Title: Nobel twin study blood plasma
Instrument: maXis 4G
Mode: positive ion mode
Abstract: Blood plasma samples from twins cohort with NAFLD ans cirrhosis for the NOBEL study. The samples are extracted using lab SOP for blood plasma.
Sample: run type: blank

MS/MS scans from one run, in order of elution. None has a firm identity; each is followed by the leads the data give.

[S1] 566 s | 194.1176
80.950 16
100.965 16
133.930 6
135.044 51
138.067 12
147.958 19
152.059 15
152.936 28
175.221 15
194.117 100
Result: Ion formula probably C11H16NO2+.

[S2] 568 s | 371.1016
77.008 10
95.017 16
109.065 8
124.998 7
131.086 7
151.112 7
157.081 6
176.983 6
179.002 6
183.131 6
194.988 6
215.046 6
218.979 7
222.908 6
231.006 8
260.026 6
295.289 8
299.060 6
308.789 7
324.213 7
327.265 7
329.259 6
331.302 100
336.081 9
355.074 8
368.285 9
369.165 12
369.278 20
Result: Fragments with one fitting formula: 151.112 C10H15O+, 131.086 C10H11+, 109.065 C7H9O+.

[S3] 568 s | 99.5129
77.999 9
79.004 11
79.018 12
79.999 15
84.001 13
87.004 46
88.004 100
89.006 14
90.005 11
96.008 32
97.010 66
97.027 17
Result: Unknown.

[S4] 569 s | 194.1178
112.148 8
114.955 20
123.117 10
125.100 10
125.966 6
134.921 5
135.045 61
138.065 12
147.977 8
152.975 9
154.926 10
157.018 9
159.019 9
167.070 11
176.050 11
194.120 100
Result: Losses from the precursor: C3H9N to 135.045. Fragments with one fitting formula: 123.117 C9H15+.

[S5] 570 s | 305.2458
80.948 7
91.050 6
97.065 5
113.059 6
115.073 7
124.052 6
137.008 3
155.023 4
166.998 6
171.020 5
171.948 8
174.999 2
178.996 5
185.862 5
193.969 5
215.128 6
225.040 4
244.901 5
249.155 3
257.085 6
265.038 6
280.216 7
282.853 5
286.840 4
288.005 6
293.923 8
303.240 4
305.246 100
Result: Ion formula C20H33O2+; adduct and structure open. A better scan would help confirm this.

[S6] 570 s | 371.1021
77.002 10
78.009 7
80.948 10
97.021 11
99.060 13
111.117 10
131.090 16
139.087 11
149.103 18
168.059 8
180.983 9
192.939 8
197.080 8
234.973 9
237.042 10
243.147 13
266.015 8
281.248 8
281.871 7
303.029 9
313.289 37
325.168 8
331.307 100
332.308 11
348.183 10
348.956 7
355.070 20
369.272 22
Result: Reads as siloxane background ion. A better scan would help confirm this. Confidence 0.92.

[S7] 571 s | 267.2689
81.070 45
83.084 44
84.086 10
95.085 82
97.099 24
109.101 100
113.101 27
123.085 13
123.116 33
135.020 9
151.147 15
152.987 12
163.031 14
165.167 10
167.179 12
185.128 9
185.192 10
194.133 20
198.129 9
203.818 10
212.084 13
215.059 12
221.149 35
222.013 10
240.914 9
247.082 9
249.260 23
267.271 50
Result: Ion formula C18H35O+; adduct and structure open. A better scan would help confirm this. Confidence 0.97.
Peaks:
- 81.070 C6H9+
- 95.085 C7H11+
- 109.101 C8H13+
- 123.116 C9H15+
- 151.147 C11H19+
- 167.179 C12H23+
- 267.271 C18H35O+ precursor

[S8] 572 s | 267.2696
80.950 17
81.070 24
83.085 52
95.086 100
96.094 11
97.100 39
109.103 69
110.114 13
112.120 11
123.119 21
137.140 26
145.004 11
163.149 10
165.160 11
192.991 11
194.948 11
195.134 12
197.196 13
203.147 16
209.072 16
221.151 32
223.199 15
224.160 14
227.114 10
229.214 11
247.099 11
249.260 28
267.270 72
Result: Ion formula probably C18H35O+. Some main peaks are unassigned, so the spectrum may be mixed.

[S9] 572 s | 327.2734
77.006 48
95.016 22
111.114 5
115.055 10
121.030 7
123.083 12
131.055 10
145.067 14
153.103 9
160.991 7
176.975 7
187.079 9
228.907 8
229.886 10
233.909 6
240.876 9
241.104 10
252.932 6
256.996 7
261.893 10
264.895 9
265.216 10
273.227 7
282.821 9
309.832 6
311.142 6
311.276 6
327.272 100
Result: Fragments with one fitting formula: 115.055 C9H7+.

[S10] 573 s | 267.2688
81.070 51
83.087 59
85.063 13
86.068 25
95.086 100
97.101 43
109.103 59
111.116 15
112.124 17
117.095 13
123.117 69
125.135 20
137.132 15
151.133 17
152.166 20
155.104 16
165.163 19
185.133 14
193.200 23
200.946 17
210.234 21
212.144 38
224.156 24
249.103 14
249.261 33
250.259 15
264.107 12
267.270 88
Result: Fragments with one fitting formula: 165.163 C12H21+, 137.132 C10H17+, 123.117 C9H15+, 97.101 C7H13+, 95.086 C7H11+, 81.070 C6H9+.

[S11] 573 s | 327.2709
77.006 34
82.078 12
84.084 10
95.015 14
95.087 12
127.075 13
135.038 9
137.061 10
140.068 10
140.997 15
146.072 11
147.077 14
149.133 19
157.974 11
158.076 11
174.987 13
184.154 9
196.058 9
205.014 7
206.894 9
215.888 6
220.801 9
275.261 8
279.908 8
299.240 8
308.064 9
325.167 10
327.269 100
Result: Losses from the precursor: C2H4 to 299.240. Fragments with one fitting formula: 149.133 C11H17+.

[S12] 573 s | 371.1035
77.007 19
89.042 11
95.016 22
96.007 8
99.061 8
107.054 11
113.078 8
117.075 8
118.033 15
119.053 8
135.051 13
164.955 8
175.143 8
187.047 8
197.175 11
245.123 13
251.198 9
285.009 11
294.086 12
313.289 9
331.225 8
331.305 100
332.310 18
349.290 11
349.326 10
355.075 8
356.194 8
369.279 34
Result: Reads as siloxane background ion. A better scan would help confirm this. Confidence 0.85.

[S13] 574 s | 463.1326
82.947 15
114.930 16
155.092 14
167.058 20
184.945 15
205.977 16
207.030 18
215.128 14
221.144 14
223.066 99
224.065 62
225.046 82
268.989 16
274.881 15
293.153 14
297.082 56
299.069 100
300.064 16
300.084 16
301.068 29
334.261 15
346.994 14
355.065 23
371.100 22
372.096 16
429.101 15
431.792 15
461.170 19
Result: Ion formula probably C23H22F3N2O3S+. A better scan would help confirm this. Confidence 0.74.
Peaks:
- 207.030 C5H10F3O3S+
- 221.144 C13H18FN2+
- 223.066 C14H8FN2+
- 355.065 C20H12F3NS+•
- 429.101 C23H18F3NO2S+•

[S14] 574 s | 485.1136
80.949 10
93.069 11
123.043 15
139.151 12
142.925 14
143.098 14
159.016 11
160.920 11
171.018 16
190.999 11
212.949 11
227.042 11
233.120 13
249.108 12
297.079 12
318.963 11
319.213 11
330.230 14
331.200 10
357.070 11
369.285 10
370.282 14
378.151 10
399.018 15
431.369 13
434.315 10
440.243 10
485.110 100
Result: Ion formula probably C23H21F3N2NaO3S+. This ion alone may not settle the call.

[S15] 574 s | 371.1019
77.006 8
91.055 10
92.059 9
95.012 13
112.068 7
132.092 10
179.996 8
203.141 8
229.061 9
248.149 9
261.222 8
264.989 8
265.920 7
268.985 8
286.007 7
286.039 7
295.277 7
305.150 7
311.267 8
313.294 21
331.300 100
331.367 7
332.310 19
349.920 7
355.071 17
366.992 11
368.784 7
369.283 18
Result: Reads as siloxane background ion. A better scan would help confirm this. Confidence 0.93.
